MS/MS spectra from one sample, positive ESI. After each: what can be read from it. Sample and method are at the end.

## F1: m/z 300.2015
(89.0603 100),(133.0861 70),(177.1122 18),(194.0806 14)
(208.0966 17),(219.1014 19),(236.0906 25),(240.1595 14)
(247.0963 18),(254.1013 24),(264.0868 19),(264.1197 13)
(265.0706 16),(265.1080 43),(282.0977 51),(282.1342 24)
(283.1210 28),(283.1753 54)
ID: Best ion formula, uncertain: C12H30NO7+. This ion alone may not settle the call. Much of the strong signal is not assigned to this ion. RT = 2.9 min

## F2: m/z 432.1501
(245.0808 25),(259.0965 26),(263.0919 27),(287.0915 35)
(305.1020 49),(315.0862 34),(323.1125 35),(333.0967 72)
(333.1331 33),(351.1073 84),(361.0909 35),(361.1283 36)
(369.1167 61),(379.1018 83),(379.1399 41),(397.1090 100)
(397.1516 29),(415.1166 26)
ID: Likely formula C18H22O11 ([M+NH4]+, ion C18H26NO11+). RT = 2.9 min

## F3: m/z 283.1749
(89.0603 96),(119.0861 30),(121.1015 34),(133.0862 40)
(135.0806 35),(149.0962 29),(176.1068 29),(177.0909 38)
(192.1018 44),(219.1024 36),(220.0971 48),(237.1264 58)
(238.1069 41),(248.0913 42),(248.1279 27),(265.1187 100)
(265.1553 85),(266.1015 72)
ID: By mass alone: 133.0862 C6H13O3+, 121.1015 C9H13+, 119.0861 C9H11+, 89.0603 C4H9O2+. No confident formula. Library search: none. RT = 2.9 min

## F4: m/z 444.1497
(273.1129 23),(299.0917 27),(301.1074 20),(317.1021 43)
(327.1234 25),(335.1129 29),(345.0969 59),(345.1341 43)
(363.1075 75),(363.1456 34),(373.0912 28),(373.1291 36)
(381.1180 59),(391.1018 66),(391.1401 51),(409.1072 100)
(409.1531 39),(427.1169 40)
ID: Likely formula C19H22O11 ([M+NH4]+, ion C19H26NO11+). (p = 0.98). RT = 3.0 min.
Peak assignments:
273.1129 C16H17O4+
299.0917 C17H15O5+
301.1074 C17H17O5+
317.1021 C17H17O6+
335.1129 C17H19O7+
345.0969 C18H17O7+ (CH9NO4 lost)
363.1075 C18H19O8+ (CH7NO3 lost)
381.1180 C18H21O9+ (CH5NO2 lost)

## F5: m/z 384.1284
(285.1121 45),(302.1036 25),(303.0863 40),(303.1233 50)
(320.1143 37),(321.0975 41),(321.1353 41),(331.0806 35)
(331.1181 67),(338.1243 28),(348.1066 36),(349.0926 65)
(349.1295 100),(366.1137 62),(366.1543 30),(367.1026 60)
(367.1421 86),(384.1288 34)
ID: Best ion formula, uncertain: C17H22NO9+. RT = 2.9 min

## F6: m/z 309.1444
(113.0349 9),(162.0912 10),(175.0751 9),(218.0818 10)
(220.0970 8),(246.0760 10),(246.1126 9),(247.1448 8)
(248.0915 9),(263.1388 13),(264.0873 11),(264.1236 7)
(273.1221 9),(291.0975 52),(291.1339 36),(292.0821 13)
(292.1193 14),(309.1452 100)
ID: Ion formula C15H21N2O5+; adduct and structure open. (p = 0.99). RT = 3.0 min.
Peak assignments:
113.0349 C4H5N2O2+
162.0912 C10H12NO+
175.0751 C11H11O2+
218.0818 C12H12NO3+ (C3H9NO2 lost)
220.0970 C12H14NO3+ (C3H7NO2 lost)
246.0760 C13H12NO4+ (C2H9NO lost)
246.1126 C14H16NO3+ (CH5NO2 lost)
247.1448 C14H19N2O2+ (CH2O3 lost)
264.0873 C13H14NO5+ (C2H7N lost)
264.1236 C14H18NO4+ (CH3NO lost)
291.1339 C15H19N2O4+ (H2O lost)
292.1193 C15H18NO5+ (NH3 lost)
309.1452 C15H21N2O5+ precursor

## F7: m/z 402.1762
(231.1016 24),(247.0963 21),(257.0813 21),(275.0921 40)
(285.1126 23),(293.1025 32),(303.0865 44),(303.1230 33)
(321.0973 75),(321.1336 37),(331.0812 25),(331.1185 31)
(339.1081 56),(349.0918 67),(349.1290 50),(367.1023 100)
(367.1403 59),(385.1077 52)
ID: Likely formula C18H24O9 ([M+NH4]+, ion C18H28NO9+). (p = 0.98). RT = 2.9 min.
Peak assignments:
257.0813 C15H13O4+
275.0921 C15H15O5+
285.1126 C17H17O4+
293.1025 C15H17O6+
303.0865 C16H15O6+ (C2H13NO3 lost)
303.1230 C17H19O5+ (CH9NO4 lost)
321.0973 C16H17O7+ (C2H11NO2 lost)
321.1336 C17H21O6+ (CH7NO3 lost)
331.1185 C18H19O6+ (H9NO3 lost)
339.1081 C16H19O8+ (C2H9NO lost)
349.1290 C18H21O7+ (2 H2O + NH3 lost)
367.1403 C18H23O8+ (H2O + NH3 lost)

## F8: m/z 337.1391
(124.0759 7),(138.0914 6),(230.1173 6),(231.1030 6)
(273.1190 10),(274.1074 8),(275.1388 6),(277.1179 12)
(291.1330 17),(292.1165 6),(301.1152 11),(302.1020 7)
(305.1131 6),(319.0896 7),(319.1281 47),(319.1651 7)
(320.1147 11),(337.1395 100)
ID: Best ion formula, uncertain: C16H21N2O6+. RT = 2.9 min

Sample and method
Source given for the study: environmental samples
MS platform: Q Exactive
Preparation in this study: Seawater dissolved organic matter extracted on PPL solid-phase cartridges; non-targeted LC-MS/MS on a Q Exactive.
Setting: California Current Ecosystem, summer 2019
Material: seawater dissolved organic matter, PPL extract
Extract: PPL solid-phase extraction
Dataset: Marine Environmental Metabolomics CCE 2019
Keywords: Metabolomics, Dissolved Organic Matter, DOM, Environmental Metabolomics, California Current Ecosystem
